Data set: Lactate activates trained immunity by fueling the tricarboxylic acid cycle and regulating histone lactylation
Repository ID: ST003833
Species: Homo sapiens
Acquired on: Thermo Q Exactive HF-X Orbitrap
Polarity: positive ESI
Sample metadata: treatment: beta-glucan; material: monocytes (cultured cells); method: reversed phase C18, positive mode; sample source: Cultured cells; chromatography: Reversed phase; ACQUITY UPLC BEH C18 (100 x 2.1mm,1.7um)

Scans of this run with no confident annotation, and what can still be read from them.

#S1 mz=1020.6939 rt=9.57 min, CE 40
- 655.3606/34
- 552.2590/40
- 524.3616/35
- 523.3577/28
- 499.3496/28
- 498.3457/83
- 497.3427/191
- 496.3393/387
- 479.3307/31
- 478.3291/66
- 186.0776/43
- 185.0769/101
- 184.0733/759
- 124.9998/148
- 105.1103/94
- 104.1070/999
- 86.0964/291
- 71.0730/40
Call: Fragments with one fitting formula: 104.1070 C5H14NO+, 86.0964 C5H12N+. Possible markers: 104.1070 (choline). The spectrum may be mixed.

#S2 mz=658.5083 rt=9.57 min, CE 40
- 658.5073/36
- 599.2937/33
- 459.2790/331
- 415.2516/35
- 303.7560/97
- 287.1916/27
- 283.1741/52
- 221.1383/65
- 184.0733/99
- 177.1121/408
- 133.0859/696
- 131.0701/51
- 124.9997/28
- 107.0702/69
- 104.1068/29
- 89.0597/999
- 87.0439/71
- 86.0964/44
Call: C33H72NO11+; most likely C33H68O11 as [M+NH4]+. No structure assigned. Class: Organooxygen compounds.
Structure candidates for C33H68O11 [M+NH4]+, most likely first: C13-Alcohol-10-ethoxylate, CCCCCCCCCCCCCOCCOCCOCCOCCOCCOCCOCCOCCOCCOCCO, p=0.23; CCCCCCCCCCCC(C)OCCOCCOCCOCCOCCOCCOCCOCCOCCOCCO, p=0.20; CC(C)CCCCCCCCCCOCCOCCOCCOCCOCCOCCOCCOCCOCCOCCO, p=0.05; none of these, p=0.52

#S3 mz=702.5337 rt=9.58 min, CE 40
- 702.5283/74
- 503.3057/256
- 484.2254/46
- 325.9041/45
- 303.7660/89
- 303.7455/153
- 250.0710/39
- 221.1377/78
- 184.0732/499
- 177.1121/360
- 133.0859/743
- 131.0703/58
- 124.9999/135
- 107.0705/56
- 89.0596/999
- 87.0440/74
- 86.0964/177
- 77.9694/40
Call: Fragments with one fitting formula: 131.0703 C6H11O3+, 107.0705 C4H11O3+, 89.0596 C4H9O2+, 87.0440 C4H7O2+, 86.0964 C5H12N+. Possible markers: 89.0596 (polyethylene glycol unit).

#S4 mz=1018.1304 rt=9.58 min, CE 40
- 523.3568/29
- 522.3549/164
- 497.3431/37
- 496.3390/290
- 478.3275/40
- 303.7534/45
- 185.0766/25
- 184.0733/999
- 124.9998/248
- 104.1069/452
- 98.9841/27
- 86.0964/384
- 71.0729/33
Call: Fragments with one fitting formula: 104.1069 C5H14NO+, 86.0964 C5H12N+. Possible markers: 104.1069 (choline). The spectrum may be mixed.

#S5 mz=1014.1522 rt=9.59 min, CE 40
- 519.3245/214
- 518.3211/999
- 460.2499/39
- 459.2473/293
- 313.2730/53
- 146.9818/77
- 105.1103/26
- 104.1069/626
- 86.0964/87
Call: Fragments with one fitting formula: 104.1069 C5H14NO+, 86.0964 C5H12N+. Possible markers: 104.1069 (choline). The spectrum may be mixed.

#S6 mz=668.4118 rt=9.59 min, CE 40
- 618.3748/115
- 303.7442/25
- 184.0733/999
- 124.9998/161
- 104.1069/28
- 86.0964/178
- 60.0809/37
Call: Fragments with one fitting formula: 86.0964 C5H12N+. Candidate ion formulas, none certain: C32H63NO11P+ (91% of fragment height). Top candidate: [M+H]+ of C32H62NO11P.

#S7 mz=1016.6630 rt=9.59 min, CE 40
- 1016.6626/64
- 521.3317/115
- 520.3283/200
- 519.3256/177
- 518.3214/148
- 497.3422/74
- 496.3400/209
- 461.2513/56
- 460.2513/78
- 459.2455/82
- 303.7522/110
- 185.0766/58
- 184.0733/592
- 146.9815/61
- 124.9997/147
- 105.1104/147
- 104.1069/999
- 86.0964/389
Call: Fragments with one fitting formula: 104.1069 C5H14NO+, 86.0964 C5H12N+. Possible markers: 104.1069 (choline).

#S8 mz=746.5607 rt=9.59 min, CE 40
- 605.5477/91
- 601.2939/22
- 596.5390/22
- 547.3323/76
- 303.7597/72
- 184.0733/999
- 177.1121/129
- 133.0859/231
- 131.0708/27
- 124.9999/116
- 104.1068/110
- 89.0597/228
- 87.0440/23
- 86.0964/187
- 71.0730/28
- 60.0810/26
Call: Fragments with one fitting formula: 133.0859 C6H13O3+, 104.1068 C5H14NO+, 89.0597 C4H9O2+, 86.0964 C5H12N+. Possible markers: 133.0859 (polyethylene glycol unit), 89.0597 (polyethylene glycol unit).

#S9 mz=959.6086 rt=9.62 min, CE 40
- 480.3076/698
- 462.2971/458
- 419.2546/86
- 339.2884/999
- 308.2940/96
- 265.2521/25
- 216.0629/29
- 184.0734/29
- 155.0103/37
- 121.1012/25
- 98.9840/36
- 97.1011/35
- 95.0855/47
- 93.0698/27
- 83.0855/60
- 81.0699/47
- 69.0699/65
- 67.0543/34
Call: Fragments: 480.3076 C23H47NO7P+, 339.2884 C21H39O3+. Ion formula probably C46H93N2O14P2+. Class: Glycerophospholipids.

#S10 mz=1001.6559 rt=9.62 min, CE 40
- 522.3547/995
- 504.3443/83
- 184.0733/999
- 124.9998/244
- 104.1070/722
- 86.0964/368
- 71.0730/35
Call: Fragments with one fitting formula: 104.1070 C5H14NO+, 86.0964 C5H12N+. Possible markers: 104.1070 (choline).

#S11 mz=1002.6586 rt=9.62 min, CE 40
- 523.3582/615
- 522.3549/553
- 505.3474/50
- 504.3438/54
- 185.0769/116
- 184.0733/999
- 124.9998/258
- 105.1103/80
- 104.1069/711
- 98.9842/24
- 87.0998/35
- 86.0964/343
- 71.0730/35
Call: Fragments with one fitting formula: 104.1069 C5H14NO+, 86.0964 C5H12N+. Possible markers: 104.1069 (choline).

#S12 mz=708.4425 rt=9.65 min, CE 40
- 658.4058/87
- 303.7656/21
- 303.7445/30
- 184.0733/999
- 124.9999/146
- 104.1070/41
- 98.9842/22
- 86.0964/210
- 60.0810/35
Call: Ion formula probably C35H67NO11P+.

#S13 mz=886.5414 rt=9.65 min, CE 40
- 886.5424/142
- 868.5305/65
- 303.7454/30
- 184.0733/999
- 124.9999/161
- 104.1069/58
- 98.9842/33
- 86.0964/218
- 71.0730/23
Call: Fragments with one fitting formula: 104.1069 C5H14NO+, 86.0964 C5H12N+.

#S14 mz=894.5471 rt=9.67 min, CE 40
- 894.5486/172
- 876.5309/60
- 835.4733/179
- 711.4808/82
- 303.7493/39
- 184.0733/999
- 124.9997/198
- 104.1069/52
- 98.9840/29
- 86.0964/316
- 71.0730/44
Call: Neutral losses: C3H9N to 835.4733. Fragments with one fitting formula: 104.1069 C5H14NO+, 86.0964 C5H12N+.

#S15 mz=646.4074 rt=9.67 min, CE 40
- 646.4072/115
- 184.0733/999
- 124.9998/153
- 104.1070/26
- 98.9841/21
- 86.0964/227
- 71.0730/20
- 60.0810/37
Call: Ion formula probably C33H61NO9P+.

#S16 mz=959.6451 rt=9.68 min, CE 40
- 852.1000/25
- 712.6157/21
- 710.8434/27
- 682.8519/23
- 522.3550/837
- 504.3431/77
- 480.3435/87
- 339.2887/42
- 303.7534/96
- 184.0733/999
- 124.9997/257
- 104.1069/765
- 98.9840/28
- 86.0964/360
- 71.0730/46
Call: Fragments with one fitting formula: 104.1069 C5H14NO+, 86.0964 C5H12N+. Possible markers: 104.1069 (choline).

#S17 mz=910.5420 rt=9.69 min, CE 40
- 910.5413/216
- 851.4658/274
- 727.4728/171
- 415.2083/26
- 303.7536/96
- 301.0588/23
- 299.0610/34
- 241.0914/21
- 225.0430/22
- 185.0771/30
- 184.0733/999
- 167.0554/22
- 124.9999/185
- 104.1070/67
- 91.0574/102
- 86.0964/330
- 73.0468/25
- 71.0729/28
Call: Fragments with one fitting formula: 104.1070 C5H14NO+, 86.0964 C5H12N+.

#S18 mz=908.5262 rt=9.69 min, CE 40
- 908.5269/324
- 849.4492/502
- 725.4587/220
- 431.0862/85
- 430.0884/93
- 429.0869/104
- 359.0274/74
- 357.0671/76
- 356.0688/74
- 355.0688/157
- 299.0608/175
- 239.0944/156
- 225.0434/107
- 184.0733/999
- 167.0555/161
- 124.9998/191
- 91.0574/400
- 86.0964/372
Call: Fragments with one fitting formula: 86.0964 C5H12N+.

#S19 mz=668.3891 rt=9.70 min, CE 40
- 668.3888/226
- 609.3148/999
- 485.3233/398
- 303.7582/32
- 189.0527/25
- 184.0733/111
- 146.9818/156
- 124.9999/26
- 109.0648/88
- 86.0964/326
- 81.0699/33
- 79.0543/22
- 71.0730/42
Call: Neutral losses: C3H9N to 609.3148. Assigned ions: 609.3148 C30H51NaO9P+, 86.0964 C5H12N+. Ion formula probably C33H60NNaO9P+.

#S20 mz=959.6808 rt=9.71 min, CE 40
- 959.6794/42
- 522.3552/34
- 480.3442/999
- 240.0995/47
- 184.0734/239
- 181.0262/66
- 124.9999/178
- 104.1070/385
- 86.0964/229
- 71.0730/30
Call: Ion formula probably C48H101N2O12P2+.

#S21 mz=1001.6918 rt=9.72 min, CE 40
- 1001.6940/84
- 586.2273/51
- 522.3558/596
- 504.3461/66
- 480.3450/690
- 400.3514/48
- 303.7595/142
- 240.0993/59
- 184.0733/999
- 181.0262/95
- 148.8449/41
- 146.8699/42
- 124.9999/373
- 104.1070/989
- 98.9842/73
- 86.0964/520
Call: Fragments with one fitting formula: 104.1070 C5H14NO+, 86.0964 C5H12N+. Possible markers: 104.1070 (choline).

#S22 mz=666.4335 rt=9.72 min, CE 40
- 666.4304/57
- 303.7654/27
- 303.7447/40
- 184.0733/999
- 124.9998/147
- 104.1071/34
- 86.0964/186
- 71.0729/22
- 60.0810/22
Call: Tentatively the lipid PC 25:1;O2 (C33H64NO10P, [M+H]+).

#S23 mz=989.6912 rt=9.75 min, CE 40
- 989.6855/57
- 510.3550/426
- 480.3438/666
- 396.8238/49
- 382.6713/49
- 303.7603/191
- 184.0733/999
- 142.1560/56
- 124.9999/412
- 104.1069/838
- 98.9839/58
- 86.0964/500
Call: Fragments with one fitting formula: 104.1069 C5H14NO+, 86.0964 C5H12N+. Possible markers: 104.1069 (choline).

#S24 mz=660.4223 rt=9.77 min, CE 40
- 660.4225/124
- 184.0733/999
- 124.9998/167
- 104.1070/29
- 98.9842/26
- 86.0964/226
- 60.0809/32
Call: Tentatively the lipid PC 26:2;O2 (C34H64NO10P, [M+H-H2O]+).

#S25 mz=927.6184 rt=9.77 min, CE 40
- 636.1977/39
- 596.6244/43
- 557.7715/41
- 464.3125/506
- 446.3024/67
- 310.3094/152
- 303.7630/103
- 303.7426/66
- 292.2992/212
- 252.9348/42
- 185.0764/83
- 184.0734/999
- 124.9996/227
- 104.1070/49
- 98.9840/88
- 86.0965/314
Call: Likely the lipid LPE O-18:2 (C23H46NO6P, [2M+H]+). This ion alone may not settle the call.
